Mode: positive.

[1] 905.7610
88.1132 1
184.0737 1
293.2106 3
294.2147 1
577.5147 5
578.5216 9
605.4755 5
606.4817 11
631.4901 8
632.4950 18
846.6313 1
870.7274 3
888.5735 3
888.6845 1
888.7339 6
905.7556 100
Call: Best ion formula, uncertain: C55H102NO8+. What was isolated is the M+1 isotope of that ion. It comes off at 538 s.

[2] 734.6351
59.0634 1
88.1131 1
184.0720 4 C9H12O4+•
266.2816 1
339.2869 2
361.3116 3 C24H41O2+
435.3460 4 C27H47O4+
437.3638 8 C27H49O4+
439.3779 6 C27H51O4+
461.3621 4 C29H49O4+
463.3824 3
489.3919 7 C31H53O4+
491.4086 2 C31H55O4+
493.4221 2
517.4215 2
519.4390 3 C33H59O4+
521.4598 1 C33H61O4+
545.4579 1 C35H61O4+
547.4706 12 C35H63O4+
573.4895 3 C37H65O4+
575.5013 7 C37H67O4+
601.5192 2 C39H69O4+
609.2451 2
617.6144 1
617.6451 2
634.6544 2
635.6536 16
647.4755 1
674.6448 2
676.6440 1
699.5875 2
717.5994 7 C45H81O6+ (loss of NH3)
734.6309 100 precursor
Call: Ion formula C45H84NO6+; adduct and structure open. Likely class: Glycerolipids. Confidence 0.93. It comes off at 539 s.

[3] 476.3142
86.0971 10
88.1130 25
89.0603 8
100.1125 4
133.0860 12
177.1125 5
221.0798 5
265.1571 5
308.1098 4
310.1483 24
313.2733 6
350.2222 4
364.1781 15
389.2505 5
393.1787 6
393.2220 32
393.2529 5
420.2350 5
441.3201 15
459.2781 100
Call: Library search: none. Formula: undetermined. Low-mass fragments fit 89.0603 C4H9O2+, 88.1130 C5H14N+, 86.0971 C5H12N+. It comes off at 809 s.

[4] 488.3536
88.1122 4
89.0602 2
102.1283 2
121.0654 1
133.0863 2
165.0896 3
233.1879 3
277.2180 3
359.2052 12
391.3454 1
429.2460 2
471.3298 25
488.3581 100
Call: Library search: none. Formula: undetermined. Low-mass fragments fit 133.0863 C6H13O3+, 121.0654 C8H9O+, 102.1283 C6H16N+, 89.0602 C4H9O2+, 88.1122 C5H14N+. It comes off at 1038 s.

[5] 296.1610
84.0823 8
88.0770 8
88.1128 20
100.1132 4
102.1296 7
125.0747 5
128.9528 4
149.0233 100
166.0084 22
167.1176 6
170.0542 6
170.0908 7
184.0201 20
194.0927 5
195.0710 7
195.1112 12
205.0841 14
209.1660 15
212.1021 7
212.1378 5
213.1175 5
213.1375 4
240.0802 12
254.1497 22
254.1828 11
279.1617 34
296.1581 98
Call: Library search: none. Formula: undetermined. Precursor loses C2H2O to 254.1497. Low-mass fragments fit 88.1128 C5H14N+. It comes off at 1062 s.

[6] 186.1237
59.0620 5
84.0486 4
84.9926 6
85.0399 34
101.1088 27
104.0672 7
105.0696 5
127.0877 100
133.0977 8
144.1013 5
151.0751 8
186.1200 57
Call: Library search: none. Ranked ion formulas (unconfirmed): C8H16N3O2+, score 0.35. Low-mass fragments fit 127.0877 C6H11N2O+, 85.0399 C3H5N2O+. It comes off at 1075 s.

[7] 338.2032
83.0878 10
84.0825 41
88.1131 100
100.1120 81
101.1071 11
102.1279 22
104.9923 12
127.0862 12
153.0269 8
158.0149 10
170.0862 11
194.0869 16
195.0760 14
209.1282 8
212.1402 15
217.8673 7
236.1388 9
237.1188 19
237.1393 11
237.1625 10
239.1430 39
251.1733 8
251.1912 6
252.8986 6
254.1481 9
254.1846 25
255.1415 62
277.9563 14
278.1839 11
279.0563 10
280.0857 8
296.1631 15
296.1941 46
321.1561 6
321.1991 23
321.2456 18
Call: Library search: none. Formula: undetermined. Precursor loses C2H2O to 296.1941. Low-mass fragments fit 102.1279 C6H16N+, 101.1071 C5H13N2+, 100.1120 C6H14N+, 88.1131 C5H14N+. It comes off at 1030 s.

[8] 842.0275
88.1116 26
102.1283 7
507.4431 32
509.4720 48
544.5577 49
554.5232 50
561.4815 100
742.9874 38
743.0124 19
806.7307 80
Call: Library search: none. Formula: undetermined. Low-mass fragments fit 102.1283 C6H16N+, 88.1116 C5H14N+. It comes off at 598 s.

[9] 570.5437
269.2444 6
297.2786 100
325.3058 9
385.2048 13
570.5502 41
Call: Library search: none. Ranked ion formulas (unconfirmed): C35H72NO4+, score 0.47. It comes off at 534 s.

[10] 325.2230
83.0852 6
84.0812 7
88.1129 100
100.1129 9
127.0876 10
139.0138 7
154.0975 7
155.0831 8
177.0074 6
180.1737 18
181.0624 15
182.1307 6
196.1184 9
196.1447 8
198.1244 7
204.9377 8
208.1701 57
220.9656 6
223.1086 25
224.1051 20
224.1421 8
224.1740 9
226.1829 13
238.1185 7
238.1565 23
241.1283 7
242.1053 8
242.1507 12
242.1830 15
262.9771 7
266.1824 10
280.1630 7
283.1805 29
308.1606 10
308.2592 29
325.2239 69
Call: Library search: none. Ranked ion formulas (unconfirmed): C16H29N4O3+, score 0.14. Low-mass fragments fit 139.0138 C5H3N2O3+, 127.0876 C6H11N2O+, 100.1129 C6H14N+, 88.1129 C5H14N+, 84.0812 C5H10N+, 83.0852 C6H11+. It comes off at 1111 s.

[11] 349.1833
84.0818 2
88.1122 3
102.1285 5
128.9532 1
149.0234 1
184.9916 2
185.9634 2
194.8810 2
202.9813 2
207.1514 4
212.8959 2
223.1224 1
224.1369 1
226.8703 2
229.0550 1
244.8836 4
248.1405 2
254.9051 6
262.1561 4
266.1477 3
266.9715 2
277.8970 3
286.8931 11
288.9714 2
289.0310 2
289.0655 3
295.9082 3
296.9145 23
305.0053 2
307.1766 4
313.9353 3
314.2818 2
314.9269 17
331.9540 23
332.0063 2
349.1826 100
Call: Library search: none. Formula: undetermined. Low-mass fragments fit 102.1285 C6H16N+, 88.1122 C5H14N+, 84.0818 C5H10N+. It comes off at 951 s.

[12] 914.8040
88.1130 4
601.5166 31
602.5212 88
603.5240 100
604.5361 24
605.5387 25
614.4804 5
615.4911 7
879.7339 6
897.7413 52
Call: Best ion formula, uncertain: C58H106NO6+. What was isolated is the M+2 isotope of that ion. It comes off at 586 s.

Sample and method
Source: Homo sapiens
This injection: treatment: peak exercise; material: plasma; clinical group: scleroderma with PAH; method: reversed-phase LC-MS, positive mode, QTOF
Title: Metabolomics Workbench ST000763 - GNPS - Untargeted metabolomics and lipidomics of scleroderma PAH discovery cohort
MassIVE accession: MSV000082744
